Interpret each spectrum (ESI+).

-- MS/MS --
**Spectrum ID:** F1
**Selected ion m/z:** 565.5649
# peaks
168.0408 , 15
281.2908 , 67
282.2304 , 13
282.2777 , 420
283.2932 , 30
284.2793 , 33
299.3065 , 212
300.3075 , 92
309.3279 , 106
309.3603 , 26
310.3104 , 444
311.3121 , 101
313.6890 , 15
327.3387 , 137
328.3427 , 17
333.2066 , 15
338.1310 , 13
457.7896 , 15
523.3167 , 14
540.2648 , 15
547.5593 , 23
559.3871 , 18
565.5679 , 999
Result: Likely N-[2-(hexadecanoylamino)ethyl]octadecanamide, CCCCCCCCCCCCCCCCCC(=O)NCCNC(=O)CCCCCCCCCCCCCCC or a close isomer (C36H72N2O2, [M+H]+). Confidence 0.71. Retention time: 786 s.
Structure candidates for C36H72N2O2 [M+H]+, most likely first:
- N-[2-(hexadecanoylamino)ethyl]octadecanamide, CCCCCCCCCCCCCCCCCC(=O)NCCNC(=O)CCCCCCCCCCCCCCC: 71%
- other: 29%
Peak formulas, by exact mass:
- 282.2777: C18H36NO+
- 299.3065: C18H39N2O+
- 309.3279: C20H41N2+
- 310.3104: C20H40NO+
- 327.3387: C20H43N2O+
- 565.5679: C36H73N2O2+ (precursor)

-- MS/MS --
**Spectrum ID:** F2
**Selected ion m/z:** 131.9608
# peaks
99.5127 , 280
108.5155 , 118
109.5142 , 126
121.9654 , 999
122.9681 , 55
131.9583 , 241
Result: Reads as inorganic or metal-containing ion. This scan alone may not settle the call. Confidence 0.66. Retention time: 800 s.

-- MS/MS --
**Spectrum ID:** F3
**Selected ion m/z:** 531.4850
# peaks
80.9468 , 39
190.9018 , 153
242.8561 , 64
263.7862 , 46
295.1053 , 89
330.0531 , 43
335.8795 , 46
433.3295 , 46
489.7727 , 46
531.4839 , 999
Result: Ion formula C32H64N2NaO2+; adduct and structure open. This ion alone may not settle the call. Retention time: 800 s.

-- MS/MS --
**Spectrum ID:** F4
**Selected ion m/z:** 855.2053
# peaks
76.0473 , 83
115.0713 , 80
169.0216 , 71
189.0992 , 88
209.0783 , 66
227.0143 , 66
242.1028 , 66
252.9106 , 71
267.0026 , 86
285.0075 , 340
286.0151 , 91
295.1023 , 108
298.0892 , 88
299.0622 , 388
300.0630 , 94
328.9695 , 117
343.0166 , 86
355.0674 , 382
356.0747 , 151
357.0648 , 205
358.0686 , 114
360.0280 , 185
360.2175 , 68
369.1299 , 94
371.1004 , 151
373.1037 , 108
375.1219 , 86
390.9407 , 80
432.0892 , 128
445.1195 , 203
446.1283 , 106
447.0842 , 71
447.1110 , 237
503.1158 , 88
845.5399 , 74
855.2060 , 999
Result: Tentative composition C42H40NaO18+. This scan alone may not settle the call. Confidence 0.76. Retention time: 804 s.
Peak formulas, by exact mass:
- 209.0783: C9H14NaO4+
- 227.0143: C7H8NaO7+
- 295.1023: C11H19O9+
- 299.0622: C9H15O11+
- 355.0674: C15H15O10+
- 371.1004: C25H16NaO2+
- 855.2060: C42H40NaO18+ (precursor)

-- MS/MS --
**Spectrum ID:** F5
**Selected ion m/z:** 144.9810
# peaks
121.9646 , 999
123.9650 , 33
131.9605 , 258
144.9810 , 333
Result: Reads as inorganic or metal-containing ion. Confidence 0.80. Retention time: 814 s.

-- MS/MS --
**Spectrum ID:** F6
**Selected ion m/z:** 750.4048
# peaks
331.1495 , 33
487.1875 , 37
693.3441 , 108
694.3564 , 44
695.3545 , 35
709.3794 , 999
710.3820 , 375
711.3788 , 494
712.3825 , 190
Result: Tentative formulas, best first: C32H65NO16P+ (score 0.08, explains 97%). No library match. Retention time: 823 s.

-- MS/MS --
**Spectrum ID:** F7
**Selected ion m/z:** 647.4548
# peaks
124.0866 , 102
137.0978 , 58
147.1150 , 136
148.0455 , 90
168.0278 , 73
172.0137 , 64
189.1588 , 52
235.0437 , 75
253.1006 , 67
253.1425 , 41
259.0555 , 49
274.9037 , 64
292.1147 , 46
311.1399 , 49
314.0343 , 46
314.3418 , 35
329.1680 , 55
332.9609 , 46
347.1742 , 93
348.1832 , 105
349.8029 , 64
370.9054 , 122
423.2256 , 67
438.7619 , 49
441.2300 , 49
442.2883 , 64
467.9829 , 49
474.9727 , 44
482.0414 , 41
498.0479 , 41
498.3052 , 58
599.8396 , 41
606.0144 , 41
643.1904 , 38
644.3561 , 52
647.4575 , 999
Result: Tentative composition C42H64O3P+. This scan alone may not settle the call. Retention time: 827 s.

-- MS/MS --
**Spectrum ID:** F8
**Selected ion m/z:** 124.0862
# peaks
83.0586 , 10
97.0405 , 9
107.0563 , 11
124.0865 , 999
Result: Ion formula C6H10N3+; adduct and structure open. This scan alone may not settle the call. Retention time: 836 s.

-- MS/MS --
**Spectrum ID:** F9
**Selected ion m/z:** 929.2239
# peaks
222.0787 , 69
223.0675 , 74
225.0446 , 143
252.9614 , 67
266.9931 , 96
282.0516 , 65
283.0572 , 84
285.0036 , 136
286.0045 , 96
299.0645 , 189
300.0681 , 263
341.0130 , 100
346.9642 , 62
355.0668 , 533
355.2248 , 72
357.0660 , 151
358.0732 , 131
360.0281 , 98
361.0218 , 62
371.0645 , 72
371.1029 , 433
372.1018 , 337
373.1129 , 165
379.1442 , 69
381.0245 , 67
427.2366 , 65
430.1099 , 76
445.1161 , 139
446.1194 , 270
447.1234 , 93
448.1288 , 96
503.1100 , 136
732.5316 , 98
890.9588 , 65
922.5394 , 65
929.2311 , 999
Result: Reads as siloxane background ion. This scan alone may not settle the call. Confidence 0.93. Retention time: 844 s.

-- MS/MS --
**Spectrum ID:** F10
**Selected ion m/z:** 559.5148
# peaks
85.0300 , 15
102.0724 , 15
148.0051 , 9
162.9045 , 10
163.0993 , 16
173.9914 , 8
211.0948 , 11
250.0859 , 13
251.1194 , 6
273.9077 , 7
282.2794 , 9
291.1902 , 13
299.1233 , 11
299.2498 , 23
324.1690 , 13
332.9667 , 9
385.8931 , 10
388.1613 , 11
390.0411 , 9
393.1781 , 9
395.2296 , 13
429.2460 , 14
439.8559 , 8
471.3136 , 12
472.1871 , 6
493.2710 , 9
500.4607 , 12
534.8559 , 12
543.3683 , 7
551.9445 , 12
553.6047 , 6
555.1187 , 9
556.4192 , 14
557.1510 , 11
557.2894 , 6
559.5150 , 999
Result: Tentative composition C34H68N2NaO2+. This ion alone may not settle the call. Retention time: 853 s.

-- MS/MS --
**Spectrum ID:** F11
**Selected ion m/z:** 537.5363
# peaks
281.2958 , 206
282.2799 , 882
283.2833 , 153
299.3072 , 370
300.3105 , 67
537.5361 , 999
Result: [M+H]+ of C34H68N2O2; a weak lead is N-[2-(hexadecanoylamino)ethyl]hexadecanamide, CCCCCCCCCCCCCCCC(=O)NCCNC(=O)CCCCCCCCCCCCCCC or something close to it. Confidence 0.68. Retention time: 855 s.
Structure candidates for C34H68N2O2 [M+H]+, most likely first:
- N-[2-(hexadecanoylamino)ethyl]hexadecanamide, CCCCCCCCCCCCCCCC(=O)NCCNC(=O)CCCCCCCCCCCCCCC: 68%
- other: 32%
Peak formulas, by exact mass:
- 281.2958: C18H37N2+
- 282.2799: C18H36NO+
- 299.3072: C18H39N2O+
- 537.5361: C34H69N2O2+ (precursor)

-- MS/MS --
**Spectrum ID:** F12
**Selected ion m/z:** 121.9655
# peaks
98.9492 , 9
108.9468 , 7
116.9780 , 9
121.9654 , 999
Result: Reads as inorganic or metal-containing ion. This scan alone may not settle the call. Confidence 0.76. Retention time: 874 s.

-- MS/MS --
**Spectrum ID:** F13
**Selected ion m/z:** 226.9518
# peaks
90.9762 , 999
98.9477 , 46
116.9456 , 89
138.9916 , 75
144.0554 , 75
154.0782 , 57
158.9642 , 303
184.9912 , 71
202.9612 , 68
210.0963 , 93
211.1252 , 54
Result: Probably not a sample metabolite as such: salt cluster ion, C3HO4F3Na3+. This scan alone may not settle the call. Confidence 0.95. Retention time: 874 s.

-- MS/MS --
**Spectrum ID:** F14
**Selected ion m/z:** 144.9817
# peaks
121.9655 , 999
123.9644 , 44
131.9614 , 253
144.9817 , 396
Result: Reads as inorganic or metal-containing ion. Confidence 0.80. Retention time: 875 s.

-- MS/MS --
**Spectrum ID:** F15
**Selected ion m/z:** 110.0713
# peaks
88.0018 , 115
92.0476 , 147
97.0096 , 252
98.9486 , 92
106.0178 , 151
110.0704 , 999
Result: Likely formula C5H7N3 ([M+H]+, ion C5H8N3+). Retention time: 875 s.

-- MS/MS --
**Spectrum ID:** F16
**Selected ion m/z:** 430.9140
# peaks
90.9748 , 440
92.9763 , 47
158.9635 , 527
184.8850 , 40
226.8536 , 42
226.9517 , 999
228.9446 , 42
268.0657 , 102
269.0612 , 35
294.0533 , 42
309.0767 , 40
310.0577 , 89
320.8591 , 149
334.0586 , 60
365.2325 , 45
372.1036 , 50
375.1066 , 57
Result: Reads as inorganic or metal-containing ion. Confidence 0.80. Retention time: 876 s.

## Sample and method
Organism or sample type: Citrus sinensis
Instrument: maXis 4G
Sample: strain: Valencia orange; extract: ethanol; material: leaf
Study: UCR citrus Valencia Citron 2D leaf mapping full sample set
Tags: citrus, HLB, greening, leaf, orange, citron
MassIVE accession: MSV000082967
